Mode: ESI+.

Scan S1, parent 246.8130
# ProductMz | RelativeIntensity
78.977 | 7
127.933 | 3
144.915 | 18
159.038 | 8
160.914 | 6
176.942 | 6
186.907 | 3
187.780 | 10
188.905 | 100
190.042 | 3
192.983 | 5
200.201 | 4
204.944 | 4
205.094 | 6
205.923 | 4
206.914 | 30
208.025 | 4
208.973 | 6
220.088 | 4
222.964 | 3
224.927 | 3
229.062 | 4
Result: Likely inorganic or metal-containing ion. RT = 0.3 min

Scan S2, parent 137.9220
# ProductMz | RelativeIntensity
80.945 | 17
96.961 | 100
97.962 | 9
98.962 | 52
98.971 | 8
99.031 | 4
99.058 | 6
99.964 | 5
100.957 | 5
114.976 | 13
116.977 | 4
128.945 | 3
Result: Likely inorganic or metal-containing ion. RT = 0.2 min

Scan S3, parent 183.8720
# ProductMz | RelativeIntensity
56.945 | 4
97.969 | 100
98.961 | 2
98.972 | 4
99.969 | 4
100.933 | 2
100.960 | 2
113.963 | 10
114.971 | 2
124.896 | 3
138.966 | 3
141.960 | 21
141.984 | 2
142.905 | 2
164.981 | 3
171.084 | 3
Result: Likely inorganic or metal-containing ion. RT = 0.2 min

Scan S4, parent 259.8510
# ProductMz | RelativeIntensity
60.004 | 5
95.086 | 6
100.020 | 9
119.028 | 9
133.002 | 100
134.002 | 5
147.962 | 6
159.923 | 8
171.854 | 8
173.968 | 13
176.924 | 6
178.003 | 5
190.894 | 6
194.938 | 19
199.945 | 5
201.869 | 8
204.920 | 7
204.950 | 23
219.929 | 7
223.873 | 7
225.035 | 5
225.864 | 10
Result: Likely inorganic or metal-containing ion. RT = 0.1 min

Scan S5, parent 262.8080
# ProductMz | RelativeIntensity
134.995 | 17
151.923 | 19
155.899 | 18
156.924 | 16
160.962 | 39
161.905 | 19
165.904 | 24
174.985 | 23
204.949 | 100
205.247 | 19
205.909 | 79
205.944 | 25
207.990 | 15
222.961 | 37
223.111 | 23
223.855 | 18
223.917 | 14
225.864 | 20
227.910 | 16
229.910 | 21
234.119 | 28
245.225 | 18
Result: Likely inorganic or metal-containing ion. RT = 0.1 min

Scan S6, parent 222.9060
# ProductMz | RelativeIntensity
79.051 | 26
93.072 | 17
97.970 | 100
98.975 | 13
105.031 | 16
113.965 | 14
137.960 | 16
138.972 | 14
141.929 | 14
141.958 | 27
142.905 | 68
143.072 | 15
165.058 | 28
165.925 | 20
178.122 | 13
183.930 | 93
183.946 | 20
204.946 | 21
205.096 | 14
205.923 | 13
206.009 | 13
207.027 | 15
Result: Likely inorganic or metal-containing ion. RT = 0.3 min

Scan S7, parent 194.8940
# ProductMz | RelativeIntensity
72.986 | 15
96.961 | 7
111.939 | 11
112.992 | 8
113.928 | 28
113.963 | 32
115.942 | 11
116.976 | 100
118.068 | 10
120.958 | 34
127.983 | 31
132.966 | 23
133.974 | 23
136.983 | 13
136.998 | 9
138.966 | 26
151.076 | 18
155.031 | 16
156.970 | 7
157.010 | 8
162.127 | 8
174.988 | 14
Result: Likely inorganic or metal-containing ion. RT = 0.1 min

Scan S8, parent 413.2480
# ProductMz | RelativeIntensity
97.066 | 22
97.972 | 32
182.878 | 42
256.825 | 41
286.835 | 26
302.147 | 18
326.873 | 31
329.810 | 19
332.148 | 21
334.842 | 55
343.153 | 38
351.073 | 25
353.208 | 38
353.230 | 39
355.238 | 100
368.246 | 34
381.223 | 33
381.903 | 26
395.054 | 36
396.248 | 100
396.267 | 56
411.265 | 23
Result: Neutral losses: CH4O to 381.223. No confident formula. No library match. RT = 0.2 min

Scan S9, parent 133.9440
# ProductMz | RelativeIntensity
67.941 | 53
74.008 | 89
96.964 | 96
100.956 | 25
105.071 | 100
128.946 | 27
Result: Likely inorganic or metal-containing ion. This scan alone may not settle the call. RT = 0.1 min

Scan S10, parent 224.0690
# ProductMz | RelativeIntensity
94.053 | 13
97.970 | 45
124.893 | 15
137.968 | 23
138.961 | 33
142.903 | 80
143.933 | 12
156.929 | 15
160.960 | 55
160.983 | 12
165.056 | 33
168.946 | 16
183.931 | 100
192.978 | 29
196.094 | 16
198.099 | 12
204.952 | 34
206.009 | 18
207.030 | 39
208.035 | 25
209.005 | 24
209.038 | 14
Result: Likely inorganic or metal-containing ion. This scan alone may not settle the call. RT = 0.2 min

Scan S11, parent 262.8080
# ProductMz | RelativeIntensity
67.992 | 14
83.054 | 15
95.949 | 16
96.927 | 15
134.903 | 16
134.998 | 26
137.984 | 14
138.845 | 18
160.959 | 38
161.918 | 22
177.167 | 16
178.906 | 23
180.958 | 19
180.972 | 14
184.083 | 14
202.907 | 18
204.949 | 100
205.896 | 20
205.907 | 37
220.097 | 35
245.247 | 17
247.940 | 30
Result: Likely inorganic or metal-containing ion. RT = 0.1 min

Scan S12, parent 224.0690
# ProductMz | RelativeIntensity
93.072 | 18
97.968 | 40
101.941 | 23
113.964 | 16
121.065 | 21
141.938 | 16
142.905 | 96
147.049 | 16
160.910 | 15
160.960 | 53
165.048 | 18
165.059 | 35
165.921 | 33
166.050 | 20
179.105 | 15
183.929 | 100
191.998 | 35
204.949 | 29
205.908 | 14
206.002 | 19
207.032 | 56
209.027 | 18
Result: Likely inorganic or metal-containing ion. This scan alone may not settle the call. RT = 0.2 min

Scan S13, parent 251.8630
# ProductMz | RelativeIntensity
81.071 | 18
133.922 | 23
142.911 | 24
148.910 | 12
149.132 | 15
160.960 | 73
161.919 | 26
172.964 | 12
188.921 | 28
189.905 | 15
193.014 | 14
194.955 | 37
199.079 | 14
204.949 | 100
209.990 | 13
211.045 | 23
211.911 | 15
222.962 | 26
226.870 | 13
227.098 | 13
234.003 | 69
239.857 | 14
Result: Likely inorganic or metal-containing ion. RT = 0.2 min

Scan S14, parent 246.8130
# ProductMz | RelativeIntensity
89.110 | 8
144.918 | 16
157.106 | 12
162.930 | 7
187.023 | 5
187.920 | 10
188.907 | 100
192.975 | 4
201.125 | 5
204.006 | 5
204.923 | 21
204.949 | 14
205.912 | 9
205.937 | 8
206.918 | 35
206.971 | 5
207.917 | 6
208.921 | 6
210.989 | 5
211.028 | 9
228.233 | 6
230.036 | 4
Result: Likely inorganic or metal-containing ion. RT = 0.3 min

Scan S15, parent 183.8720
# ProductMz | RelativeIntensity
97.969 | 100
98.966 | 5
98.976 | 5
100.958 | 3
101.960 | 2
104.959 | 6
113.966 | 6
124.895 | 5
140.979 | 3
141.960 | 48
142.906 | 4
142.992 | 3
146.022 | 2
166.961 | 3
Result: Likely inorganic or metal-containing ion. RT = 0.2 min

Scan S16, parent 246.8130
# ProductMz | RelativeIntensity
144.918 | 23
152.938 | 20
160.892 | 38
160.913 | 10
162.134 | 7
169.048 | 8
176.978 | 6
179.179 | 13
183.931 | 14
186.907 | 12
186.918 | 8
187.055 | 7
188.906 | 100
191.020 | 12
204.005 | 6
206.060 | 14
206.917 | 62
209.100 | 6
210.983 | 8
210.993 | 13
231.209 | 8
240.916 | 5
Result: Likely inorganic or metal-containing ion. RT = 0.3 min

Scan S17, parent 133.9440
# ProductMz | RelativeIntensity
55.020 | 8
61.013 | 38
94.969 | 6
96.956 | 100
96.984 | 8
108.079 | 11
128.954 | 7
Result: Likely inorganic or metal-containing ion. This scan alone may not settle the call. RT = 0.1 min

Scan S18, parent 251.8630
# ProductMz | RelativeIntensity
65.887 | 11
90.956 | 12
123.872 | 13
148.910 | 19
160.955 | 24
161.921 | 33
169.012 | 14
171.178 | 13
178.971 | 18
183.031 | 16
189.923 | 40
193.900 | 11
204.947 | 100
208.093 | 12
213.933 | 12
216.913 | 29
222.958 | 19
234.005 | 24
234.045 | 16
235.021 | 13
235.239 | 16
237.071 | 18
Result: Likely inorganic or metal-containing ion. RT = 0.2 min

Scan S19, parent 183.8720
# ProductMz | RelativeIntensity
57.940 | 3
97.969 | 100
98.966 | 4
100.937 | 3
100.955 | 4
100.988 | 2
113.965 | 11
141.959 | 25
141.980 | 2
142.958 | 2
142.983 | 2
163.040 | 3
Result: Likely inorganic or metal-containing ion. RT = 0.2 min

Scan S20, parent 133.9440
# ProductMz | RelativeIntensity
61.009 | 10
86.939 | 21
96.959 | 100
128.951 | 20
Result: Likely inorganic or metal-containing ion. RT = 0.1 min

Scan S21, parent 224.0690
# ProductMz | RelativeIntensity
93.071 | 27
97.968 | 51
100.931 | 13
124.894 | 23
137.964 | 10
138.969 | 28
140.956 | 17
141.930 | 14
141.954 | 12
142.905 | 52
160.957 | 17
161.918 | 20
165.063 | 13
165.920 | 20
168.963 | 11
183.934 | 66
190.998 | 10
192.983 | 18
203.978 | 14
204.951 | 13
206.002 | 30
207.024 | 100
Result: Likely inorganic or metal-containing ion. This scan alone may not settle the call. RT = 0.2 min

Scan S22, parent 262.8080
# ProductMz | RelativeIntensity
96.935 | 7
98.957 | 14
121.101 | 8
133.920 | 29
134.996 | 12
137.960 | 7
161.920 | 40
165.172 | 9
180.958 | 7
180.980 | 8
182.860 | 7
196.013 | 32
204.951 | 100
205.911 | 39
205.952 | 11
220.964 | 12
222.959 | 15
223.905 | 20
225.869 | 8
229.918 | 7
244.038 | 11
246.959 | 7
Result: Likely inorganic or metal-containing ion. RT = 0.2 min

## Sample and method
Acquired on: Xevo TQ MS
Run type: blank
Data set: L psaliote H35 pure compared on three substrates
